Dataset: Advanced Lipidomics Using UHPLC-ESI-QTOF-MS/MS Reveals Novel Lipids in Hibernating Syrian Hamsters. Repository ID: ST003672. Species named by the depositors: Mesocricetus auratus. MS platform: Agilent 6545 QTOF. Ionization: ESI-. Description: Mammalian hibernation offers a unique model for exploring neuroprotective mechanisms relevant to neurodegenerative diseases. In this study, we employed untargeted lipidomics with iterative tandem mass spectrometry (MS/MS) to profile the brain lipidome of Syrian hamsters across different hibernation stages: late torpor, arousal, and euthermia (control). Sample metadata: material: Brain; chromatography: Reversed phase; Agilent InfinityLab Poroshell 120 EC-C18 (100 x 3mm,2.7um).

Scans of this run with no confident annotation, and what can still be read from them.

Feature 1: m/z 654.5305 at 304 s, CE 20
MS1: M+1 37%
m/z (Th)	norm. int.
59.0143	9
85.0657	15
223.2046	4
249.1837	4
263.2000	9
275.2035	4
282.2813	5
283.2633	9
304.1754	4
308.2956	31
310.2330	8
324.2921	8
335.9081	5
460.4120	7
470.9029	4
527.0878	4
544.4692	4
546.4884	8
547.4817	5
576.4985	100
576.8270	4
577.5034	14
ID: Best ion formula, uncertain: C38H72NO7-.
Peaks:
59.0143 C2H3O2-
85.0657 C5H9O-
263.2000 C17H27O2-
283.2633 C18H35O2-
308.2956 C20H38NO-
546.4884 C35H64NO3-
576.4985 C36H66NO4- loss of C2H6O3

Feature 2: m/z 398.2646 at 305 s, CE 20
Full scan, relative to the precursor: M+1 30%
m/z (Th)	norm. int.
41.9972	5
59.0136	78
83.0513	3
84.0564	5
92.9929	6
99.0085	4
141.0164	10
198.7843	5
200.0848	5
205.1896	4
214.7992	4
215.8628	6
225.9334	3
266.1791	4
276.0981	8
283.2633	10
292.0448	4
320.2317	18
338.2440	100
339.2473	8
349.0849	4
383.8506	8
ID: Best ion formula, uncertain: C20H36N3O5-.
Peaks:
59.0136 C2H3O2-
84.0564 C3H6N3-
99.0085 C4H3O3-
283.2633 C18H35O2-
338.2440 C18H32N3O3- loss of C2H4O2

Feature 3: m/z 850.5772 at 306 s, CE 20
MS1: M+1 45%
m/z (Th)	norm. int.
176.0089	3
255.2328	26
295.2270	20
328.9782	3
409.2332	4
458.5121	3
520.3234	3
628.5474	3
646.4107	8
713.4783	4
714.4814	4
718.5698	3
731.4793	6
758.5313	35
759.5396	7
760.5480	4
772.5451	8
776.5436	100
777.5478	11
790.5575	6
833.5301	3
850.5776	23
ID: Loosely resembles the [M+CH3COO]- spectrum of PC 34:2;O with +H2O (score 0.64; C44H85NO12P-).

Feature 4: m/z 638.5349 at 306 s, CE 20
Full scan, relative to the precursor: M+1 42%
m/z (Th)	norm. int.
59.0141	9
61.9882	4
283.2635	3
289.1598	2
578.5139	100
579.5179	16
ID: Likely the lipid Cer 36:2;O3 (C36H69NO4, [M+CH3COO]-).
Peaks:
59.0141 C2H3O2-
578.5139 C36H68NO4- loss of C2H4O2

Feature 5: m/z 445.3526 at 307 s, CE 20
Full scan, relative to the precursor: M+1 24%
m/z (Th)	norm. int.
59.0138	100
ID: Best ion formula, uncertain: C25H49O6-.
Peaks:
59.0138 C2H3O2-

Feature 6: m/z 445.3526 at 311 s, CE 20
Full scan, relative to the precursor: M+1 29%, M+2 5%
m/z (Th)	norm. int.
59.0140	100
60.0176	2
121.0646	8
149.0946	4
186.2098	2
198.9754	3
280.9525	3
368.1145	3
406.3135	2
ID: Best ion formula, uncertain: C25H49O6-. This scan alone may not settle the call.
Peaks:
59.0140 C2H3O2-

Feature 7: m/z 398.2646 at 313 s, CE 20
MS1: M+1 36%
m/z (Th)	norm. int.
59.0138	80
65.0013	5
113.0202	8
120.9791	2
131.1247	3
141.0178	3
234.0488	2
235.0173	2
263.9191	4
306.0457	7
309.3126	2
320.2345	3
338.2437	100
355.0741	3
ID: Best ion formula, uncertain: C20H36N3O5-. This scan alone may not settle the call.
Peaks:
59.0138 C2H3O2-
338.2437 C18H32N3O3- loss of C2H4O2

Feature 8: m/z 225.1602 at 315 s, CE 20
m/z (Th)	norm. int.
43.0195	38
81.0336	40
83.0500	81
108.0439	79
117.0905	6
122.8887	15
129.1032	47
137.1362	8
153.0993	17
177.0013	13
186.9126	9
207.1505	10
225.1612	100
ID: Ion C12H21N2O2-, likely [M-H]- of C12H22N2O2; structure open.
Peaks:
43.0195 C2H3O-
81.0336 C5H5O-
83.0500 C5H7O-
129.1032 C6H13N2O- loss of C6H8O
207.1505 C12H19N2O- loss of H2O
225.1612 C12H21N2O2- (precursor)
Chance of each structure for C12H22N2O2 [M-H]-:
0.17 1,8-diazacyclotetradeca-7,14-diene-7,14-diol, OC1=NCCCCCC(O)=NCCCCC1
0.83 none of these

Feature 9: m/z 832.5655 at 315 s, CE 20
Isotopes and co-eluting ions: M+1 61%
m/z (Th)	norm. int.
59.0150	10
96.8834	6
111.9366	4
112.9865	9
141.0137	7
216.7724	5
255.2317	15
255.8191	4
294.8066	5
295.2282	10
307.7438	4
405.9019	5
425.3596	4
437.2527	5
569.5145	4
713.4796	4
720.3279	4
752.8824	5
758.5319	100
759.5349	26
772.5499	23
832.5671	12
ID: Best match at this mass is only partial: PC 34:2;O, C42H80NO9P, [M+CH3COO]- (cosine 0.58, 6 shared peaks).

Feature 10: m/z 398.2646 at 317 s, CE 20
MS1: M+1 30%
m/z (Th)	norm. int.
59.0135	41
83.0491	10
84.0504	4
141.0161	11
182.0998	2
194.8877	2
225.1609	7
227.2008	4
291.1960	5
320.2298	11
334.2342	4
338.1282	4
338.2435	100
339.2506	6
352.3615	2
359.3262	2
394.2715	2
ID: Best ion formula, uncertain: C20H36N3O5-.
Peaks:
59.0135 C2H3O2-
83.0491 C5H7O-
225.1609 C12H21N2O2-
291.1960 C18H27O3-
338.2435 C18H32N3O3- loss of C2H4O2

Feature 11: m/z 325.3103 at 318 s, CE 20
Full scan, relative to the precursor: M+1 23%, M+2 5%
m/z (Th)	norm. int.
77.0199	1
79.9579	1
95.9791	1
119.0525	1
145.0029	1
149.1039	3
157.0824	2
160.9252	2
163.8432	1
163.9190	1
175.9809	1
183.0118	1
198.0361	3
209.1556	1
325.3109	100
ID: Best ion formula, uncertain: C21H41O2-.

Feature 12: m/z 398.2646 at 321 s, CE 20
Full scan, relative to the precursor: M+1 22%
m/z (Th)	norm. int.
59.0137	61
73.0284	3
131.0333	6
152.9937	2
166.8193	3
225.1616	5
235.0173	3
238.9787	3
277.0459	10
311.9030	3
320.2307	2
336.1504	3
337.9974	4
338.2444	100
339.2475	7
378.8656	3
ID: Neutral losses: C2H4O2 to 338.2444. Candidate ion formulas, none certain: C20H36N3O5- 0.54. Assuming C20H36N3O5-: peaks explained: 338.2444 C18H32N3O3-, 59.0137 C2H3O2-.

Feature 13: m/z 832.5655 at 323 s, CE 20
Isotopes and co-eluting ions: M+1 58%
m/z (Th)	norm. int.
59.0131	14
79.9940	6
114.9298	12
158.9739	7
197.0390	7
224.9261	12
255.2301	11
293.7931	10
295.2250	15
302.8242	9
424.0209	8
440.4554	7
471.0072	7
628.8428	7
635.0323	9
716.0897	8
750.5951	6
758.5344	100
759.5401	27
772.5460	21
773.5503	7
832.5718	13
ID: Neutral losses: C2H4O2 to 772.5460. Fragments with one fitting formula: 59.0131 C2H3O2-. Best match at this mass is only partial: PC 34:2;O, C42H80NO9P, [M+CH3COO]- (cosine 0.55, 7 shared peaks).

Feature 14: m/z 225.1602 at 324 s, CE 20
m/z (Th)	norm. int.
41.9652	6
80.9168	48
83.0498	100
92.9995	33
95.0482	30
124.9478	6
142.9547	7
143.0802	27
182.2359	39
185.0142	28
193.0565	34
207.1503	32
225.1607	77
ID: Ion C12H21N2O2-, likely [M-H]- of C12H22N2O2; structure open.

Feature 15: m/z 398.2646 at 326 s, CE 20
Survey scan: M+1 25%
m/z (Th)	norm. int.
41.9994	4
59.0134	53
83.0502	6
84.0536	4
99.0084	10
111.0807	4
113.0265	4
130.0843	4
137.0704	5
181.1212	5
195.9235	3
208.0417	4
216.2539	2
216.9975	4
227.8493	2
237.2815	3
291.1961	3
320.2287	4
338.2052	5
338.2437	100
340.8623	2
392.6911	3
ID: Best ion formula, uncertain: C20H36N3O5-. This scan alone may not settle the call.
Peaks:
59.0134 C2H3O2-
83.0502 C5H7O-
99.0084 C4H3O3-
111.0807 C7H11O-
338.2437 C18H32N3O3- loss of C2H4O2
